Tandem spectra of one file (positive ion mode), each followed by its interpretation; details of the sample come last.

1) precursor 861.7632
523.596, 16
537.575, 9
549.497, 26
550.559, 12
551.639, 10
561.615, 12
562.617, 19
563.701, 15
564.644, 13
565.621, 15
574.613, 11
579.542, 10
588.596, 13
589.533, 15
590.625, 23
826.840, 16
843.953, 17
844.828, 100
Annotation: Ion formula C53H101N2O6+; adduct and structure open. Another ion of the same compound would help confirm this. RT = 1620 s

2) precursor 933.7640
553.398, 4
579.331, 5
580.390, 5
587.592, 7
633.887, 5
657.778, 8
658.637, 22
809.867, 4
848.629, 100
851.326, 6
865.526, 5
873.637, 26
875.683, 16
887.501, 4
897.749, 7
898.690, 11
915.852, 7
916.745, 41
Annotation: Ion formula probably C59H101N2O6+. Another ion of the same compound would help confirm this. RT = 1576 s

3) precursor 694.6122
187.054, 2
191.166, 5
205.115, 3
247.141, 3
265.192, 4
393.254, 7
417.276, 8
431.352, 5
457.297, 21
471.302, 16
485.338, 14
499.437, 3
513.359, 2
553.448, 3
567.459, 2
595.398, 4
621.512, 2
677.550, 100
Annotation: Ion formula C46H80NO3+; adduct and structure open. A better scan would help confirm this. Some main peaks are unassigned, so the spectrum may be mixed. RT = 1613 s

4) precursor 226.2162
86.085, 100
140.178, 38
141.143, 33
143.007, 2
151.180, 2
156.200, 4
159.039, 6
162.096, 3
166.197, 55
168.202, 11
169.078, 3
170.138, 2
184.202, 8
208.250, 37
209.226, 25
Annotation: Ion formula probably C14H28NO+. A better scan would help confirm this. Some main peaks are unassigned, so the spectrum may be mixed. RT = 1799 s

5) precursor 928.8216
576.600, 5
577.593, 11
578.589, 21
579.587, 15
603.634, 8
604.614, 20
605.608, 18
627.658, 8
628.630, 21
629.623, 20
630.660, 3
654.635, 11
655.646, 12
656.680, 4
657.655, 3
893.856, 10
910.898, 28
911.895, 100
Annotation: Ion formula probably C59H108NO6+. The selected precursor is its M+2 isotope peak. RT = 1665 s

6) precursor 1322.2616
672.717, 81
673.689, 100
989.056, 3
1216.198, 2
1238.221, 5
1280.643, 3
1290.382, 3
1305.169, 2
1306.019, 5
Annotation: Ion formula probably C84H166N2NaO6+. Another ion of the same compound would help confirm this. Some main peaks are unassigned, so the spectrum may be mixed. RT = 1516 s

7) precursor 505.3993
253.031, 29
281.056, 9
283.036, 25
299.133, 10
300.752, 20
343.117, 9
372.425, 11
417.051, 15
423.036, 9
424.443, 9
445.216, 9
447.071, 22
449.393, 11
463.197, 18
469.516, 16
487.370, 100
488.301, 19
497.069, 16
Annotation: Ion formula probably C30H53N2O4+. A better scan would help confirm this. RT = 1576 s

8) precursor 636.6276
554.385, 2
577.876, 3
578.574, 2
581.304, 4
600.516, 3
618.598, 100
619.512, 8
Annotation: Ion formula probably C41H82NO3+. Another ion of the same compound would help confirm this. RT = 1491 s

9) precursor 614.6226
264.268, 100 "C18H34N+"
614.625, 15 "C42H80NO+ precursor"
Annotation: A weak lead: Cer 42:1;O2, C42H83NO3, [M+H-2H2O]+. (p = 0.59). RT = 1517 s

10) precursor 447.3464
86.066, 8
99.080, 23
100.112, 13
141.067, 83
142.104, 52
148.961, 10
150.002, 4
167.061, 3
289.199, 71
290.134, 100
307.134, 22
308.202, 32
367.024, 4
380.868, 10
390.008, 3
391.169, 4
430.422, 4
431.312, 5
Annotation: Ion formula probably C28H47O4+. Some main peaks are unassigned, so the spectrum may be mixed. RT = 1832 s

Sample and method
Organism: Homo sapiens
Acquired on: LTQ Orbitrap Velos
Study design: Lipidomics of human cell lines to see how Zika virus infection changes host lipids, especially sphingolipids. Huh7 cells were mock or Zika infected for 24 and 48 h, HEK293T cells expressed ZIKV NS4B versus empty vector, and Huh7 cells were treated with sphingolipid synthesis inhibitors versus vehicle.
Treatment: Zika virus infection
Material: cultured cells (lipid extract)
Time: 24 h post infection
Method: positive ion mode lipidomics, LC-MS/MS
Strain: Huh7 cell line
Project: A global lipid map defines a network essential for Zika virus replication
Tags: lipidomics, Zika virus
Accession: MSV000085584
